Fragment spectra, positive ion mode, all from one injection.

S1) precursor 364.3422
85.1017: 155 <C6H13+> | 87.0447: 54 <C4H7O2+> |
89.0602: 1000 | 104.0712: 24 |
107.0706: 52 <C4H11O3+> | 133.0859: 265 |
151.0964: 678 <C6H15O4+> | 177.0904: 39 |
261.1844: 88 | 347.3156: 193 <C20H43O4+>
Annotation: Tentatively 2-[2-(2-tetradecoxyethoxy)ethoxy]ethanol, CCCCCCCCCCCCCCOCCOCCOCCO or a related isomer (C20H42O4, [M+NH4]+). Class: Organooxygen compounds. Observed at 330 s.
Possible structures for C20H42O4 [M+NH4]+ (probability): 2-[2-(2-tetradecoxyethoxy)ethoxy]ethanol, CCCCCCCCCCCCCCOCCOCCOCCO (0.61); something else (0.39)

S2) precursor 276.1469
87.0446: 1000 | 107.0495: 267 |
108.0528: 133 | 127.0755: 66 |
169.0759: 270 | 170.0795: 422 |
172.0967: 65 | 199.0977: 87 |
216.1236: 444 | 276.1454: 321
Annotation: By mass alone: 127.0755 C7H11O2+, 87.0446 C4H7O2+. Formula: undetermined. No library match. Observed at 219 s.

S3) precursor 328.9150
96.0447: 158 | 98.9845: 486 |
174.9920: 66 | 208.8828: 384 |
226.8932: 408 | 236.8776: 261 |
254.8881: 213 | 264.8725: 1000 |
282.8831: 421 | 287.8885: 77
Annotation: Reads as inorganic or metal-containing ion. Observed at 335 s.

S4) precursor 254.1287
86.0605: 21 | 87.0445: 379 |
91.0546: 53 <C7H7+> | 98.9847: 24 |
172.0967: 773 | 181.0759: 1000 <C12H9N2+> |
194.0788: 46 | 198.1025: 185 <C12H12N3+> |
254.1276: 822 <C15H16N3O+ precursor>
Annotation: Best ion formula, uncertain: C15H16N3O+. This ion alone may not settle the call. Observed at 197 s.

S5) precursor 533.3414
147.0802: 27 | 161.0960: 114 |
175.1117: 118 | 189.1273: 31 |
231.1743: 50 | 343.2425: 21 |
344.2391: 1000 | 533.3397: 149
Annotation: Tentative formulas, best first: C30H49N2O4S+ (100% of fragment height). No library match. Observed at 299 s.

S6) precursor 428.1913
87.0445: 143 <C4H7O2+> | 88.0761: 49 <C4H10NO+> |
114.0915: 82 <C6H12NO+> | 132.1019: 1000 <C6H14NO2+> |
323.1120: 25 | 428.1908: 175 <C20H30NO9+ precursor>
Annotation: Best ion formula, uncertain: C20H30NO9+. Observed at 197 s.

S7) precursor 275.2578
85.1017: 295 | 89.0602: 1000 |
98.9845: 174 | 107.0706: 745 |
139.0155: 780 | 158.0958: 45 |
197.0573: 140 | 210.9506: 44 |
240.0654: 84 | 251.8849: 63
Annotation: By mass alone: 107.0706 C4H11O3+, 89.0602 C4H9O2+, 85.1017 C6H13+. Often a marker: 89.0602 (polyethylene glycol unit); isomers are possible. Formula: undetermined. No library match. Observed at 290 s.

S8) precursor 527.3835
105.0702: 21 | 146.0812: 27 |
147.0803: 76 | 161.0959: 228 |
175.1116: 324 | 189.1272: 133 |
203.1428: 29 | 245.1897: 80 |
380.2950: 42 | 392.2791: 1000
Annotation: Tentative formulas, best first: C32H51N2O4+ (100% of fragment height). If C32H51N2O4+: main product ions: 392.2791 C23H38NO4+, 380.2950 C26H38NO+, 245.1897 C17H25O+, 189.1272 C13H17O+, 175.1116 C12H15O+, 161.0959 C11H13O+, 147.0803 C10H11O+. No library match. Observed at 328 s.

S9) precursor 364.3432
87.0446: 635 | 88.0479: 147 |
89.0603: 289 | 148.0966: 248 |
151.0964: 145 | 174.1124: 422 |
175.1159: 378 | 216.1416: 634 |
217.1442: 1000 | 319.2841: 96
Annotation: By mass alone: 148.0966 C6H14NO3+, 89.0603 C4H9O2+, 87.0446 C4H7O2+. Often a marker: 89.0603 (polyethylene glycol unit); isomers are possible. Formula: undetermined. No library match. Observed at 294 s.

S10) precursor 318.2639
127.1118: 136 <C8H15O+> | 139.0154: 294 |
139.1117: 280 <C9H15O+> | 151.1117: 486 <C10H15O+> |
169.1222: 119 <C10H17O2+> | 225.1846: 164 <C14H25O2+> |
237.1847: 802 <C15H25O2+> | 255.1952: 1000 <C15H27O3+> |
273.0648: 103 | 273.2059: 114 <C15H29O4+>
Annotation: Likely formula C17H32O4 ([M+NH4]+, ion C17H36NO4+). Observed at 276 s.

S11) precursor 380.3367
85.1017: 143 <C6H13+> | 87.0446: 137 <C4H7O2+> |
89.0602: 1000 | 91.0547: 102 <C7H7+> |
133.0859: 421 | 148.0968: 137 |
177.1124: 99 | 191.1061: 64 |
195.1226: 333 <C8H19O5+> | 363.3104: 536 <C20H43O5+>
Annotation: Likely 3,6,9,12-Tetraoxatetracosan-1-ol, CCCCCCCCCCCCOCCOCCOCCOCCO or a close isomer (C20H42O5, [M+NH4]+). Class: Organooxygen compounds. Observed at 275 s.
Possible structures for C20H42O5 [M+NH4]+ (probability): 3,6,9,12-Tetraoxatetracosan-1-ol, CCCCCCCCCCCCOCCOCCOCCOCCO (0.40); 2-[2-[2-[2-(3-methylundecoxy)ethoxy]ethoxy]ethoxy]ethanol, CCCCCCCCC(C)CCOCCOCCOCCOCCO (0.06); something else (0.54)

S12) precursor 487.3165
87.0445: 33 | 100.0761: 53 <C5H10NO+> |
147.0804: 71 <C10H11O+> | 161.0959: 330 <C11H13O+> |
175.1117: 157 <C12H15O+> | 189.1271: 105 <C13H17O+> |
245.1897: 81 <C17H25O+> | 340.2271: 58 <C22H30NO2+> |
357.2576: 43 <C27H33+> | 392.2791: 1000 <C23H38NO4+>
Annotation: Best ion formula, uncertain: C28H43N2O5+. Observed at 291 s.

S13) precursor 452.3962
85.1017: 147 <C6H13+> | 87.0446: 73 <C4H7O2+> |
89.0602: 1000 | 91.0545: 109 <C7H7+> |
133.0859: 525 | 137.0458: 58 |
177.1127: 112 | 239.1488: 203 <C10H23O6+> |
268.8697: 48 | 435.3675: 268 <C24H51O6+>
Annotation: Tentatively CCCCCCCCCCCCCCOCCOCCOCCOCCOCCO or a related isomer (C24H50O6, [M+NH4]+). Class: Organooxygen compounds. Observed at 332 s.
Possible structures for C24H50O6 [M+NH4]+ (probability): CCCCCCCCCCCCCCOCCOCCOCCOCCOCCO (0.41); something else (0.59)

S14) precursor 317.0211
130.0651: 370 | 149.0233: 154 <C8H5O3+> |
150.0267: 162 | 158.0600: 468 |
249.0313: 113 | 261.0315: 140 <C14H10ClO3+> |
271.0166: 144 <C15H8ClO3+> | 273.0318: 708 <C15H10ClO3+> |
289.0267: 1000 <C15H10ClO4+> | 317.0216: 311 <C16H10ClO5+ precursor>
Annotation: Best ion formula, uncertain: C16H10ClO5+. Observed at 232 s.

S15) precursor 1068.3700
89.0602: 359 <C4H9O2+> | 115.0754: 25 |
133.0859: 117 <C6H13O3+> | 149.0232: 1000 <C8H5O3+> |
193.0495: 772 <C10H9O4+> | 237.0755: 275 <C12H13O5+> |
281.1019: 352 <C14H17O6+> | 473.1429: 237 <C24H25O10+> |
517.1665: 49 <C33H25O6+> | 709.2062: 57
Annotation: Likely formula C52H58O23 ([M+NH4]+, ion C52H62NO23+). Observed at 256 s.
Possible structures for C52H58O23 [M+NH4]+ (probability): Cochphthester G, O=C(OCCOCCO)c1ccccc1C(=O)OCCOCCOC(=O)c1ccccc1C(=O)OCCOCCOC(=O)c1ccccc1C(=O)OCCOCCOC(=O)c1ccccc1C(=O)OCCOCCO (0.10); O=C(OCCO)c1ccccc1C(=O)OCCOCCOC(=O)c1ccccc1C(=O)OCCOCCOC(=O)c1ccccc1C(=O)OCCOCCOC(=O)c1ccccc1C(=O)OCCOCCOCCO (in silico) (0.04); something else (0.86)

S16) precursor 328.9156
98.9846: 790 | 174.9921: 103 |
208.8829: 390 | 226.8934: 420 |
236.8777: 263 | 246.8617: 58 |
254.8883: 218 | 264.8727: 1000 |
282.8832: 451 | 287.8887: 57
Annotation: Reads as inorganic or metal-containing ion. Observed at 280 s.

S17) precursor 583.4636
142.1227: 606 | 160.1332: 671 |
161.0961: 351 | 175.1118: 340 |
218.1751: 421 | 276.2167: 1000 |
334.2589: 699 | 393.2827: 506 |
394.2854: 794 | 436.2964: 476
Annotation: By mass alone: 160.1332 C8H18NO2+, 142.1227 C8H16NO+. Formula: undetermined. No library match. Observed at 217 s.

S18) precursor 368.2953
91.0547: 218 <C7H7+> | 136.1120: 1000 <C9H14N+> |
149.0960: 178 <C10H13O+> | 163.1116: 242 <C11H15O+> |
185.1324: 263 <C14H17+> | 227.1792: 195 <C17H23+> |
233.1898: 380 <C16H25O+> | 245.1534: 146 |
287.2002: 605 | 368.2944: 430 <C25H38NO+ precursor>
Annotation: Best ion formula, uncertain: C25H38NO+. Observed at 359 s.
Possible structures for C25H38NO [M]+ (probability): CC(C)(C1OC2CCCCC2C2=C1CCCC2)[N+](C)(C)Cc1ccccc1 (0.31); something else (0.69)

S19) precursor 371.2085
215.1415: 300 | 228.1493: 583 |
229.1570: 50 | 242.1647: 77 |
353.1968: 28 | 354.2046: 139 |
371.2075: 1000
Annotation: Tentative formulas, best first: C20H27N4O3+ (100% of fragment height). If right, neutral C20H26N4O3, [M+H]+. If C20H27N4O3+: assigned ions: 353.1968 C20H25N4O2+, 242.1647 C15H20N3+, 228.1493 C14H18N3+. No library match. Observed at 268 s.

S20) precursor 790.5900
85.0653: 125 <C5H9O+> | 99.0810: 400 <C6H11O+> |
115.0758: 355 <C6H11O2+> | 117.0912: 1000 <C6H13O2+> |
127.1121: 143 <C8H15O+> | 157.1224: 172 <C9H17O2+> |
175.1328: 424 <C9H19O3+> | 215.1642: 125 <C12H23O3+> |
233.1753: 134 <C12H25O4+> | 560.3954: 829
Annotation: Likely formula C39H80O14 ([M+NH4]+, ion C39H84NO14+). Class: Organooxygen compounds. Observed at 256 s.
Possible structures for C39H80O14 [M+NH4]+ (probability): CC(O)COC(C)COC(C)COC(C)COC(C)COC(C)COC(C)COC(C)COC(C)COC(C)COC(C)COC(C)COC(C)CO (0.28); something else (0.72)

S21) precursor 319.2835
85.1017: 184 <C6H13+> | 89.0602: 1000 |
90.9772: 176 | 95.0860: 140 <C7H11+> |
133.0860: 188 | 147.1169: 112 <C11H15+> |
149.1326: 111 <C11H17+> | 151.0964: 282 <C6H15O4+> |
254.8445: 132 | 272.8545: 255
Annotation: Likely Triethylene Glycol Monododecyl Ether, CCCCCCCCCCCCOCCOCCOCCO or a close isomer (C18H38O4, [M+H]+). Class: Organooxygen compounds. This scan alone may not settle the call. Observed at 298 s.
Possible structures for C18H38O4 [M+H]+ (probability): Triethylene Glycol Monododecyl Ether, CCCCCCCCCCCCOCCOCCOCCO (0.41); something else (0.59)

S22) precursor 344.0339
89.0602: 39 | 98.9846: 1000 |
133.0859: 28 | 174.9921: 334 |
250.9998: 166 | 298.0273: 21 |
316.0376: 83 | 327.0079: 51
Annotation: Likely formula C9H18Cl3O4P ([M+NH4]+, ion C9H22Cl3NO4P+). Observed at 182 s.

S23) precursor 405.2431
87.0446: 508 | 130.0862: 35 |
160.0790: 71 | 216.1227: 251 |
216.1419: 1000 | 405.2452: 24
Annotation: By mass alone: 87.0446 C4H7O2+. Tentative formulas, best first: C19H37N2O5S+ (100% of fragment height). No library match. Observed at 346 s.

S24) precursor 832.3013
89.0602: 356 <C4H9O2+> | 133.0859: 95 <C6H13O3+> |
149.0233: 1000 <C8H5O3+> | 193.0495: 588 <C10H9O4+> |
237.0755: 221 <C12H13O5+> | 281.1017: 257 <C14H17O6+> |
325.1282: 28 | 473.1441: 325 <C24H25O10+> |
517.1686: 28 | 709.2130: 53
Annotation: Likely formula C40H46O18 ([M+NH4]+, ion C40H50NO18+). Observed at 218 s.
Possible structures for C40H46O18 [M+NH4]+ (probability): O=C(OCCOCCO)c1ccc(C(=O)OCCOCCOC(=O)c2ccc(C(=O)OCCOCCOC(=O)c3ccc(C(=O)OCCOCCO)cc3)cc2)cc1 (0.10); O=C(OCCOCCO)c1ccccc1C(=O)OCCOCCOC(=O)c1ccccc1C(=O)OCCOCCOC(=O)c1ccccc1C(=O)OCCOCCO (in silico) (0.06); O=C(OCCOCCOCCO)c1ccccc1C(=O)OCCOC(=O)c1ccccc1C(=O)OCCOC(=O)c1ccccc1C(=O)OCCOCCOCCO (in silico) (0.03); something else (0.81)

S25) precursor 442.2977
75.0447: 55 <C3H7O2+> | 99.0810: 41 <C6H11O+> |
101.0601: 1000 <C5H9O2+> | 115.0757: 100 <C6H11O2+> |
117.0548: 135 <C5H9O3+> | 117.0911: 76 <C6H13O2+> |
133.0859: 74 <C6H13O3+> | 173.1172: 88 <C9H17O3+> |
175.0966: 112 <C8H15O4+> | 425.2742: 47 <C20H41O9+>
Annotation: Likely formula C20H40O9 ([M+NH4]+, ion C20H44NO9+). Observed at 284 s.

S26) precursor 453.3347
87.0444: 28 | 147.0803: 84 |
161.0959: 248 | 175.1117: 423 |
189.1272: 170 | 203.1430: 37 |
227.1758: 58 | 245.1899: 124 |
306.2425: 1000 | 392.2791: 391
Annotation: Best ion formula, uncertain: C30H45O3+. This spectrum alone may not be enough to confirm it. Much of the strong signal is not assigned to this ion. Observed at 264 s.

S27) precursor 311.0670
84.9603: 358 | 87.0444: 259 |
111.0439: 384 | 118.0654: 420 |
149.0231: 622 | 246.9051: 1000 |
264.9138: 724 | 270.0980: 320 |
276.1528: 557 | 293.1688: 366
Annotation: By mass alone: 87.0444 C4H7O2+. Formula: undetermined. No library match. Observed at 216 s.

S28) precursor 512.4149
85.1017: 127 <C6H13+> | 87.0446: 100 <C4H7O2+> |
89.0602: 1000 <C4H9O2+> | 117.0914: 84 <C6H13O2+> |
133.0860: 523 <C6H13O3+> | 177.1119: 178 <C8H17O4+> |
257.2466: 78 <C16H33O2+> | 327.2004: 63 <C14H31O8+> |
393.2821: 134 | 495.3885: 191 <C26H55O8+>
Annotation: Tentatively Dodecylheptaglycol, CCCCCCCCCCCCOCCOCCOCCOCCOCCOCCOCCO or a related isomer (C26H54O8, [M+NH4]+). Class: Organooxygen compounds. Observed at 286 s.
Possible structures for C26H54O8 [M+NH4]+ (probability): Dodecylheptaglycol, CCCCCCCCCCCCOCCOCCOCCOCCOCCOCCOCCO (0.69); something else (0.31)

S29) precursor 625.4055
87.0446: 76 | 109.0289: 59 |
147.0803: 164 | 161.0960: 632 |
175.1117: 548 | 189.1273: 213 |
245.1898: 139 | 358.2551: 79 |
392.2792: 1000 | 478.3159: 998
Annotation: By mass alone: 109.0289 C6H5O2+, 87.0446 C4H7O2+. Tentative formulas, best first: C33H57N2O9+ (96% of fragment height). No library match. Observed at 341 s.

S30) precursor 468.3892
85.1017: 169 <C6H13+> | 87.0446: 34 |
89.0602: 1000 | 97.1015: 38 |
133.0859: 493 | 177.1121: 150 |
257.2468: 81 <C16H33O2+> | 283.1747: 116 <C12H27O7+> |
432.3184: 61 | 451.3626: 227 <C24H51O7+>
Annotation: Likely formula C24H50O7 ([M+NH4]+, ion C24H54NO7+). Class: Organooxygen compounds. Observed at 300 s.
Possible structures for C24H50O7 [M+NH4]+ (probability): Hexaethylene glycol monododecyl ether, CCCCCCCCCCCCOCCOCCOCCOCCOCCOCCO (0.38); CCCCCCCCCCC(C)OCCOCCOCCOCCOCCOCCO (in silico) (0.05); something else (0.57)

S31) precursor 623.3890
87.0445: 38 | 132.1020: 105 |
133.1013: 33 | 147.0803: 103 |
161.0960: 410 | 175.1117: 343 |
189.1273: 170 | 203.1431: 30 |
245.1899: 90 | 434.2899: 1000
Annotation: By mass alone: 132.1020 C6H14NO2+. Tentative formulas, best first: C33H55N2O9+ (98% of fragment height). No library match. Observed at 239 s.

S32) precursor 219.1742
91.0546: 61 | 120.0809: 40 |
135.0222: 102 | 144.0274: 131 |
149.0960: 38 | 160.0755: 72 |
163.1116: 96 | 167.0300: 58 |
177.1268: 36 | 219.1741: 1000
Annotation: Neutral losses: C3H6 to 177.1268, C4H8 to 163.1116. By mass alone: 91.0546 C7H7+. Often a marker: 91.0546 (benzyl or tropylium); isomers are possible. Formula: undetermined. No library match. Observed at 187 s.

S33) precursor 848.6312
85.0651: 118 <C5H9O+> | 99.0808: 431 <C6H11O+> |
115.0758: 358 <C6H11O2+> | 117.0912: 1000 <C6H13O2+> |
127.1121: 108 <C8H15O+> | 155.1065: 133 <C9H15O2+> |
157.1223: 171 <C9H17O2+> | 175.1326: 428 <C9H19O3+> |
215.1641: 149 <C12H23O3+> | 233.1749: 163 <C12H25O4+>
Annotation: Tentatively CC(O)COC(C)COC(C)COC(C)COC(C)COC(C)COC(C)COC(C)COC(C)COC(C)COC(C)COC(C)COC(C)COC(C)CO (C42H86O15, [M+NH4]+). Class: Organooxygen compounds. Observed at 270 s.
Possible structures for C42H86O15 [M+NH4]+ (probability): CC(O)COC(C)COC(C)COC(C)COC(C)COC(C)COC(C)COC(C)COC(C)COC(C)COC(C)COC(C)COC(C)COC(C)CO (0.53); OCCCOCCCOCCCOCCCOCCCOCCCOCCCOCCCOCCCOCCCOCCCOCCCOCCCOCCCO (0.08); something else (0.39)

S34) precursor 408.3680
89.0601: 810 | 90.9771: 353 |
107.0494: 205 <C7H7O+> | 133.0860: 355 |
161.0957: 151 | 195.1225: 403 <C8H19O5+> |
264.8727: 280 | 284.1382: 163 |
338.8020: 255 | 363.3103: 1000 <C20H43O5+>
Annotation: Best ion formula, uncertain: C22H50NO5+. Observed at 297 s.
Possible structures for C22H46O5 [M+NH4]+ (probability): 2-[2-[2-(2-tetradecoxyethoxy)ethoxy]ethoxy]ethanol, CCCCCCCCCCCCCCOCCOCCOCCOCCO (0.23); something else (0.77)

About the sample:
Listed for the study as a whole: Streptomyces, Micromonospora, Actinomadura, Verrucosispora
Acquired on: Q Exactive
Study design: Marine actinomycete strains isolated from sediments were cultured under identical conditions and their ethyl acetate crude extracts profiled by untargeted LC-MS/MS. The study compares metabolite profiles across strains and genera to assess the influence of taxonomy.
Strain: PTE-002
Method: Q Exactive, C18, positive mode
Medium: medium A1
Material: bacterial culture crude extract
Extract: ethyl acetate
Time: 7 days
Title: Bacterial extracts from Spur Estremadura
